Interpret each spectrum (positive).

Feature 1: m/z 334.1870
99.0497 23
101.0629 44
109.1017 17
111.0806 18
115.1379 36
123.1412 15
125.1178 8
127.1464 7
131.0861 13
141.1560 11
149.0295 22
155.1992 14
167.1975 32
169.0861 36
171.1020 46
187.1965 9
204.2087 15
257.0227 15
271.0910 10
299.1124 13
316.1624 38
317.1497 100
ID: Small ions: 171.1020 C9H15O3+, 111.0806 C7H11O+, 109.1017 C8H13+. Observed at 1.3 min.

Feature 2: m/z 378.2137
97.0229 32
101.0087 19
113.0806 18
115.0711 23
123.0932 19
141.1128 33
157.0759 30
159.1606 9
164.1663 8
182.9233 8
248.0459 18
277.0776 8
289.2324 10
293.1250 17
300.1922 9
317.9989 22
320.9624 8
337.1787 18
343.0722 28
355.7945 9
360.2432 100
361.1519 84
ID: Tentative composition C17H32NO8+. A better scan would help confirm this. Much of the strong signal is not assigned to this ion. Observed at 0.6 min.

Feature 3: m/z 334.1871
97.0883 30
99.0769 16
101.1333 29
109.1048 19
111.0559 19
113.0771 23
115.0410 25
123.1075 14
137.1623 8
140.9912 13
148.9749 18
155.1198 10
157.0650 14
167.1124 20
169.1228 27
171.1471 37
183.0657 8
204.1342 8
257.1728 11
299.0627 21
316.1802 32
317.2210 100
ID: Small ions: 169.1228 C10H17O2+, 111.0559 C5H7N2O+, 101.1333 C7H17+. Observed at 0.0 min.

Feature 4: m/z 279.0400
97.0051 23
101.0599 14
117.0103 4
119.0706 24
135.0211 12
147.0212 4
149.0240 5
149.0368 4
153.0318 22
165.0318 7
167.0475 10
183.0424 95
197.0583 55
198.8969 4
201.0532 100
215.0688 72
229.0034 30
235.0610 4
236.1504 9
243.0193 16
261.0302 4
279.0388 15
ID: Neutral losses: 2 H2O to 243.0193. Small ions: 119.0706 C5H11O3+, 101.0599 C5H9O2+. Tentative formulas, best first: C6H17O8P2+ (score 0.78, explains 89%). If right, neutral C6H16O8P2, [M+H]+. Observed at 2.2 min.

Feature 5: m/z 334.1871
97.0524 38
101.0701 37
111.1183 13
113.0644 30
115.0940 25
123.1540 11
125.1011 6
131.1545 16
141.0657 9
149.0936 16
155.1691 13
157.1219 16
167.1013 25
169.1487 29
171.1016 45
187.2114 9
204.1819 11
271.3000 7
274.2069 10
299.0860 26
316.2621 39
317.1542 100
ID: Tentative composition C15H28NO7+. A better scan would help confirm this. Much of the strong signal is not assigned to this ion. Observed at 1.9 min.

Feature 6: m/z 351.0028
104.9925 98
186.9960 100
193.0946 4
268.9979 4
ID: Probably not a sample metabolite as such: salt cluster ion, C8H12O8Na5+. Observed at 2.7 min.

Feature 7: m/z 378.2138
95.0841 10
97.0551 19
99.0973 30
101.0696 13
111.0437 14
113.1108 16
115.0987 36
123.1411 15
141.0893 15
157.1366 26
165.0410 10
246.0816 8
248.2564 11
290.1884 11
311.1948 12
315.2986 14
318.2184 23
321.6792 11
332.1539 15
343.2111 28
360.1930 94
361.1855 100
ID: Small ions: 165.0410 C6H5N4O2+. Observed at 0.1 min.

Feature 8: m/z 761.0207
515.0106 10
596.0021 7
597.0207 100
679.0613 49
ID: Probably not a sample metabolite as such: salt cluster ion, C18H27O18Na10+. A better scan would help confirm this. Observed at 2.8 min.

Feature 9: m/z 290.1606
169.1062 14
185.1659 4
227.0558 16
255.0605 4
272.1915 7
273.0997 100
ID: The ion is C13H24NO6+. A better scan would help confirm this. Much of the strong signal is not assigned to this ion. Observed at 0.1 min.

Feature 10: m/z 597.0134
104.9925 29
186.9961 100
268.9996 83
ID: Probably not a sample metabolite as such: salt cluster ion, C14H21O14Na8+. Observed at 2.7 min.

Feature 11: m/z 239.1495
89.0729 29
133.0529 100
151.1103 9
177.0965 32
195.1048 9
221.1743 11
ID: The ion is C10H23O6+. A better scan would help confirm this. Much of the strong signal is not assigned to this ion. Observed at 2.4 min.

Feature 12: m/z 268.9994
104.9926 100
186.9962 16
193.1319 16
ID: Probably not a sample metabolite as such: salt cluster ion, C6H9O6Na4+. A better scan would help confirm this. Observed at 2.6 min.

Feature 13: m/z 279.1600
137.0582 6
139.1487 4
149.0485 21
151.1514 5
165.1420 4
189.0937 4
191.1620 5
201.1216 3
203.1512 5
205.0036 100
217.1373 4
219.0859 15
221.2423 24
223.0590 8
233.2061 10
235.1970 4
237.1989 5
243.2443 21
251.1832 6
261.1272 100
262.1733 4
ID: Tentative composition C16H23O4+. A better scan would help confirm this. Much of the strong signal is not assigned to this ion. Observed at 1.2 min.

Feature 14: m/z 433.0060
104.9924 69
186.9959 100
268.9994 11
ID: Probably not a sample metabolite as such: salt cluster ion, C10H15O10Na6+. Observed at 2.7 min.

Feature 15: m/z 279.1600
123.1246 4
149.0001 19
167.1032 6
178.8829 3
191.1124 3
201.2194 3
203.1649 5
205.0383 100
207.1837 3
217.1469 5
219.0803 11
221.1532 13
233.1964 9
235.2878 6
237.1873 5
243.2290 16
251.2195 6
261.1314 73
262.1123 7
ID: The ion is C16H23O4+. A better scan would help confirm this. Much of the strong signal is not assigned to this ion. Observed at 2.0 min.

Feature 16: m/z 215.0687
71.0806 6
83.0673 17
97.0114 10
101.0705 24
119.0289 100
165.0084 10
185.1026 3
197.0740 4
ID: Tentative composition C11H12NaO3+. A better scan would help confirm this. Much of the strong signal is not assigned to this ion. Observed at 2.4 min.

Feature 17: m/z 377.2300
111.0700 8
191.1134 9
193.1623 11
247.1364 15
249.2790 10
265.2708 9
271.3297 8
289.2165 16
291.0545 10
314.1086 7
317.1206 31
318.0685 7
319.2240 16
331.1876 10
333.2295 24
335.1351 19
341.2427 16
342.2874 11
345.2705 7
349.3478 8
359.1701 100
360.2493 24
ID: Neutral losses: C2H6O to 331.1876. Tentative composition C20H34NaO5+. A better scan would help confirm this. Observed at 0.2 min.

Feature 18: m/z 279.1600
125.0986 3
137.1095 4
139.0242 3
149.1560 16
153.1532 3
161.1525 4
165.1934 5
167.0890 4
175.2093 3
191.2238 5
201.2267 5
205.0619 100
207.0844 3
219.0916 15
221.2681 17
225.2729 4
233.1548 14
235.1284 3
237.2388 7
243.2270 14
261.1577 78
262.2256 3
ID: Neutral losses: CH2O2 to 233.1548. The ion is C16H23O4+. A better scan would help confirm this. Much of the strong signal is not assigned to this ion. Observed at 1.6 min.

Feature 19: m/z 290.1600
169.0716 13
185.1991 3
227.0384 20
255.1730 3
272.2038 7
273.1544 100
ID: The ion is C13H24NO6+. A better scan would help confirm this. Observed at 1.0 min.

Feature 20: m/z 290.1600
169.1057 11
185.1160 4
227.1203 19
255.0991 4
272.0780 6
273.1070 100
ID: The ion is C13H24NO6+. A better scan would help confirm this. Much of the strong signal is not assigned to this ion. Observed at 0.5 min.

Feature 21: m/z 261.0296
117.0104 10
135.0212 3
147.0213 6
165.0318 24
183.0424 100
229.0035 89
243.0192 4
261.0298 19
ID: Reads as metal adduct ion. Observed at 2.3 min.

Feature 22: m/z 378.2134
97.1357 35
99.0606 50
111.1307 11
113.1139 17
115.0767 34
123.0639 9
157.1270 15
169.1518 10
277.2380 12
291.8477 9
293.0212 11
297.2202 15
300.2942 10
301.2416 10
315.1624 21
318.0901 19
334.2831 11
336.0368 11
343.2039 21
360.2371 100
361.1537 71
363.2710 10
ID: Tentative composition C17H32NO8+. A better scan would help confirm this. Observed at 1.3 min.

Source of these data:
Mass spectrometer: LTQ Velos ETD
Study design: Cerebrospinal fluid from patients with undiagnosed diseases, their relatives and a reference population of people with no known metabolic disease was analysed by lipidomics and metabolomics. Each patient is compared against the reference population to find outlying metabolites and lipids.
Method: LC-MS/MS lipidomics, positive mode
Run type: pooled QC
Title: Undiagnosed Disease Network Study Results, CSF lipidomics and metabolomics
